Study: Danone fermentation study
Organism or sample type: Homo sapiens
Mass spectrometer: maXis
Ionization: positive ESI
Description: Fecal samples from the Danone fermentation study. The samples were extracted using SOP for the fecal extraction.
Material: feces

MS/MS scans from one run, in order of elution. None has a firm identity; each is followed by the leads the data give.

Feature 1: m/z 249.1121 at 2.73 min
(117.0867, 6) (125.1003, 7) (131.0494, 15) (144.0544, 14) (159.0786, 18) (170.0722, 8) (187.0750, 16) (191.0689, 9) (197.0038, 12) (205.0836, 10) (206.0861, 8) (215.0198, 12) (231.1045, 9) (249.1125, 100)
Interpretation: The ion is C14H17O4+. Possibly formed in the source.

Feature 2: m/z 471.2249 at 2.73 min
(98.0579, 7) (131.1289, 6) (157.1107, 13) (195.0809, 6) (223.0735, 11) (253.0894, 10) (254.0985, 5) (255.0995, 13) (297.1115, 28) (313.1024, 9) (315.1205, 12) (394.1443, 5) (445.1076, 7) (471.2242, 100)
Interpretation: By mass alone: 131.1289 C5H15N4+.

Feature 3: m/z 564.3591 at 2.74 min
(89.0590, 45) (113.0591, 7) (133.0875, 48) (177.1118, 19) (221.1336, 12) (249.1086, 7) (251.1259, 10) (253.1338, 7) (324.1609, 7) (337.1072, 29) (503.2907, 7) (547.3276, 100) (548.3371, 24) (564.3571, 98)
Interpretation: The ion is C24H54NO13+.

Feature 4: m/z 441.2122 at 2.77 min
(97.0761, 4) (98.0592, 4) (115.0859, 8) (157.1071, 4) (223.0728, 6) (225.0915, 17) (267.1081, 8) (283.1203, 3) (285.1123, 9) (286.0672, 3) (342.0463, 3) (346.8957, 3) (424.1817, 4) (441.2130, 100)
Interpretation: Tentative formulas, best first: C23H29N4O5+, score 0.12. By mass alone: 115.0859 C5H11N2O+, 97.0761 C5H9N2+.

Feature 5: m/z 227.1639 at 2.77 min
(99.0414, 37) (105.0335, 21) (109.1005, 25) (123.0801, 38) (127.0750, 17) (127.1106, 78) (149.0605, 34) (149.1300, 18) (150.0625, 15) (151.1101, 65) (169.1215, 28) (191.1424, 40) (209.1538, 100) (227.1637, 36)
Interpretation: Likely formula C13H22O3 ([M+H]+, ion C13H23O3+). Estimated probability 0.90.

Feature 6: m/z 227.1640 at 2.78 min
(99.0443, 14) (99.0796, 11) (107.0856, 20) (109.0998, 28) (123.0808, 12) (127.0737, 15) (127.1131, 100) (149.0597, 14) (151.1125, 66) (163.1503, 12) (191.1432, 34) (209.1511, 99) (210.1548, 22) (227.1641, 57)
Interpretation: Likely formula C13H22O3 ([M+H]+, ion C13H23O3+).

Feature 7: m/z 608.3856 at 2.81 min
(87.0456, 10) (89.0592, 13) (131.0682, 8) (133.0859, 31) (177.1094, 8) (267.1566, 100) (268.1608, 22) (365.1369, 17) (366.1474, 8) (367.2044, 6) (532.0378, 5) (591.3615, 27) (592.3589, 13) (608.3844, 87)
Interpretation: The ion is C26H58NO14+. A better scan would help confirm this.

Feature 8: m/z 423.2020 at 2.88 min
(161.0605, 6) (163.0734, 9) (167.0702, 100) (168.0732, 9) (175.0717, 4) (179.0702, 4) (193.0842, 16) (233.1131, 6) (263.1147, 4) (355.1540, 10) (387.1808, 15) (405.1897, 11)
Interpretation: Likely formula C22H30O8 ([M+H]+, ion C22H31O8+). A better scan would help confirm this. Estimated probability 0.76.
Structure candidates for C22H30O8 [M+H]+, most likely first: 5,5'-Dimethoxysecoisolariciresinol, COc1cc(CC(CO)C(CO)Cc2cc(OC)c(O)c(OC)c2)cc(OC)c1O, p=0.30 | COc1cc(O)c(C(O)C(C)C(CO)Cc2cc(O)c(OC)c(OC)c2)cc1OC (in silico), p=0.03 | something else, p=0.67

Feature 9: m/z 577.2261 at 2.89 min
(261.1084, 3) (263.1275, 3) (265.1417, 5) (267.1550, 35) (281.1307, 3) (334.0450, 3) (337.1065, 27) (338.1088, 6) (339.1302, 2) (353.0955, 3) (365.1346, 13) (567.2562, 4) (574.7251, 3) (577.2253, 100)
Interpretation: Best ion formula, uncertain: C27H38NaO12+. A better scan would help confirm this. Estimated probability 0.82.

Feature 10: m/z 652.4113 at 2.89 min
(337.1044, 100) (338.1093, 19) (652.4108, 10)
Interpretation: Best ion formula, uncertain: C28H62NO15+. A better scan would help confirm this.

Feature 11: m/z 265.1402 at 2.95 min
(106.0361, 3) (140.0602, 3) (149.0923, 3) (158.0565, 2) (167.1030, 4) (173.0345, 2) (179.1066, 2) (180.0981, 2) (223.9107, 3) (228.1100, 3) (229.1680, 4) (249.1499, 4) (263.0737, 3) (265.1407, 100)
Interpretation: Best ion formula, uncertain: C13H22NaO4+. A better scan would help confirm this.

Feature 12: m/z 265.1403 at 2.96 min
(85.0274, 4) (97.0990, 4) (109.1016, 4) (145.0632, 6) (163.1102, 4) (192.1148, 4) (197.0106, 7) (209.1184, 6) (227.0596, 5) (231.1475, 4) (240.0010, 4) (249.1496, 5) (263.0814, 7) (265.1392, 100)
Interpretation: Best ion formula, uncertain: C13H22NaO4+. A better scan would help confirm this.

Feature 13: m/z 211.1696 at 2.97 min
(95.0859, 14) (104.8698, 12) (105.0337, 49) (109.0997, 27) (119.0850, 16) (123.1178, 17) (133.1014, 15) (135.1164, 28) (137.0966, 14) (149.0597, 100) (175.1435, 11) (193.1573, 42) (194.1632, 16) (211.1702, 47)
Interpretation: Best ion formula, uncertain: C13H23O2+. Possibly formed in the source.

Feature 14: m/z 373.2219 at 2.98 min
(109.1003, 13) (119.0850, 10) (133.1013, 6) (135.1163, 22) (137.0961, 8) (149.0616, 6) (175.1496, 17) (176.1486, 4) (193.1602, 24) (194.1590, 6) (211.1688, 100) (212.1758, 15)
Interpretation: Tentatively CC1=C(CCC(C)OC2OC(CO)C(O)C(O)C2O)C(C)(C)CC(=O)C1 or a related isomer (C19H32O7, [M+H]+). Class: Fatty Acyls. Estimated probability 0.55.
Structure candidates for C19H32O7 [M+H]+, most likely first: CC1=C(CCC(C)OC2OC(CO)C(O)C(O)C2O)C(C)(C)CC(=O)C1, p=0.55 | something else, p=0.45

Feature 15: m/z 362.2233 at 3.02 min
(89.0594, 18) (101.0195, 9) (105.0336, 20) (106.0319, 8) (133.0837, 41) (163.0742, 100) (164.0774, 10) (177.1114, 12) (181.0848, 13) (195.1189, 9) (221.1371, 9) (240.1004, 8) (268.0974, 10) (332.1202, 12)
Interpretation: Best ion formula, uncertain: C20H29FN3O2+. Estimated probability 0.58.

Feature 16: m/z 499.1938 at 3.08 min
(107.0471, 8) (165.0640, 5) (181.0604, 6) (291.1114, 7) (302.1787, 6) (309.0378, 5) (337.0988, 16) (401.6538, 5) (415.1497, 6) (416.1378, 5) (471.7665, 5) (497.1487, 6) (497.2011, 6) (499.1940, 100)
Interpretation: Best ion formula, uncertain: C25H32NaO9+. Another ion of the same compound would help confirm this.

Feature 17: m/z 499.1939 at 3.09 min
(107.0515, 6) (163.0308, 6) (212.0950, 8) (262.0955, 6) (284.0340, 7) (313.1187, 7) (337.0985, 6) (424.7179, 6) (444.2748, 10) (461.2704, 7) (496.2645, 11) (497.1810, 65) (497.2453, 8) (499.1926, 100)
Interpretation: Best ion formula, uncertain: C25H32NaO9+. Another ion of the same compound would help confirm this.

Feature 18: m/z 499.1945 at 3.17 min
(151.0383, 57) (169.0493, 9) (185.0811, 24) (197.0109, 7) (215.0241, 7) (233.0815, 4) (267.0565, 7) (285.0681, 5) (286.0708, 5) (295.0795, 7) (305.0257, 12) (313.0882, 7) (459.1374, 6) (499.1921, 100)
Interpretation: Best ion formula, uncertain: C25H32NaO9+. Another ion of the same compound would help confirm this. Estimated probability 0.75.

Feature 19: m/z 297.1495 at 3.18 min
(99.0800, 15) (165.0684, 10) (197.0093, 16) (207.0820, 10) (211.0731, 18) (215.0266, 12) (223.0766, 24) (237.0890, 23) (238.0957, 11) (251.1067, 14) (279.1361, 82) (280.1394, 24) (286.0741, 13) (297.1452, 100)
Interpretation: Tentative formulas, best first: C19H21O3+, score 0.86. Neutral losses: C2H6O to 251.1067.

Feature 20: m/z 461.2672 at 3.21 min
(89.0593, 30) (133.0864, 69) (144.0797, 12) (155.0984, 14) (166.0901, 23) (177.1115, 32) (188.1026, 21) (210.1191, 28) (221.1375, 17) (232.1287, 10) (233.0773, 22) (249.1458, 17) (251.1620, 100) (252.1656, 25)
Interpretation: Best ion formula, uncertain: C25H37N2O6+. A better scan would help confirm this. Estimated probability 0.69.

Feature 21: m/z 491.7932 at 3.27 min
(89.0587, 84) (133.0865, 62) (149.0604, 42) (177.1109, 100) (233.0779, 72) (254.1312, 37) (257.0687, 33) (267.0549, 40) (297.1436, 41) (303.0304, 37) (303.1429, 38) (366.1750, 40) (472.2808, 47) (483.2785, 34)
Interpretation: By mass alone: 133.0865 C6H13O3+, 89.0587 C4H9O2+. Possible markers: 133.0865 (polyethylene glycol unit), 89.0587 (polyethylene glycol unit).

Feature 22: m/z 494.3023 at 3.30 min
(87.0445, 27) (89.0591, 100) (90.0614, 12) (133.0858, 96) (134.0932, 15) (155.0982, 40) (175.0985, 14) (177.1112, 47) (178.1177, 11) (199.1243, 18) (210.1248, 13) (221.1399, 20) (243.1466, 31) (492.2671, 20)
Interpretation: By mass alone: 89.0591 C4H9O2+, 87.0445 C4H7O2+. Possible markers: 89.0591 (polyethylene glycol unit).

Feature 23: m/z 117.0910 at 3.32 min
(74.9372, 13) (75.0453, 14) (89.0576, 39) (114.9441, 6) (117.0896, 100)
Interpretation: Likely formula C6H12O2 ([M+H]+, ion C6H13O2+).

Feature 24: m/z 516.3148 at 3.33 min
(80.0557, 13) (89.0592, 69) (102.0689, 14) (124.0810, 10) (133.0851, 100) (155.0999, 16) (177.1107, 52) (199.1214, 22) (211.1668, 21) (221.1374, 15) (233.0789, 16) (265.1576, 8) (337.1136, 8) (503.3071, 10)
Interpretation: Best ion formula, uncertain: C26H46NO9+. Estimated probability 0.58.

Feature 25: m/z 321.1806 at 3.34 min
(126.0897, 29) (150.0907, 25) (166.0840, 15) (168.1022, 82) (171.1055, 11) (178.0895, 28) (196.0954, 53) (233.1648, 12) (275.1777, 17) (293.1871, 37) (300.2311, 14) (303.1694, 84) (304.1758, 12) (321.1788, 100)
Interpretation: Likely formula C17H24N2O4 ([M+H]+, ion C17H25N2O4+). Estimated probability 0.84.

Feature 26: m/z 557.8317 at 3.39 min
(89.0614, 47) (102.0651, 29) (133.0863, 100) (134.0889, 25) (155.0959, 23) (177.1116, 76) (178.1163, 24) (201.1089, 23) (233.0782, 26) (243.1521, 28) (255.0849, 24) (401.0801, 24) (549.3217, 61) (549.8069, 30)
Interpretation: By mass alone: 133.0863 C6H13O3+, 102.0651 C3H8N3O+. Possible markers: 133.0863 (polyethylene glycol unit).

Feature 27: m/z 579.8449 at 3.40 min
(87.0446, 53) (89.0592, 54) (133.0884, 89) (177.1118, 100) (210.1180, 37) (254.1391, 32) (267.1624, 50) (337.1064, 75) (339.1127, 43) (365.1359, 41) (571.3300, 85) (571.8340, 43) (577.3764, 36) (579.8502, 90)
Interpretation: By mass alone: 89.0592 C4H9O2+, 87.0446 C4H7O2+. Possible markers: 89.0592 (polyethylene glycol unit).

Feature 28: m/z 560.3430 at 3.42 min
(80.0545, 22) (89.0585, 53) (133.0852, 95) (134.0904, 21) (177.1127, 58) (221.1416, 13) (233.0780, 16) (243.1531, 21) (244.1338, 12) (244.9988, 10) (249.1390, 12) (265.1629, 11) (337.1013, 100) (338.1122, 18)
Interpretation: Best ion formula, uncertain: C28H50NO10+. Estimated probability 0.58.

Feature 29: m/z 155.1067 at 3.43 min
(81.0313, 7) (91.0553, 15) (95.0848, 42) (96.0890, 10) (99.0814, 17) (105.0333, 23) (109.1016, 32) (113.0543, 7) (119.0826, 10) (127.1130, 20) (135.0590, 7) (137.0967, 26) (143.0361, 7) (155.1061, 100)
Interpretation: The ion is C9H15O2+.
